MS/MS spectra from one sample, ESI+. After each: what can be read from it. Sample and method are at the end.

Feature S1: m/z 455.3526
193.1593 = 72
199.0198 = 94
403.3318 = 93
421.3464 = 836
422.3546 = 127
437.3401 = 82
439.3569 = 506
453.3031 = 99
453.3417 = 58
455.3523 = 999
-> Ion formula C30H47O3+; adduct and structure open. This scan alone may not settle the call. Elutes at 5.3 min.

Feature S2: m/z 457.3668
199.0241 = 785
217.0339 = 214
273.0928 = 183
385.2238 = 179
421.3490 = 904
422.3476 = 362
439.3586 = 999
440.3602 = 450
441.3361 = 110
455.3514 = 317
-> Ion formula C30H49O3+; adduct and structure open. This scan alone may not settle the call. Elutes at 5.3 min.

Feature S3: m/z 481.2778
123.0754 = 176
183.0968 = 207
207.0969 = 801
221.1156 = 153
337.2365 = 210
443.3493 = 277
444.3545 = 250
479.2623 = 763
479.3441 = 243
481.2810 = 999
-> Unknown. Elutes at 5.3 min.

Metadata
Sample origin: Homo sapiens
Instrument: maXis
Sample: material: skin; clinical group: healthy
Dataset: DrugMetabolism
Accession: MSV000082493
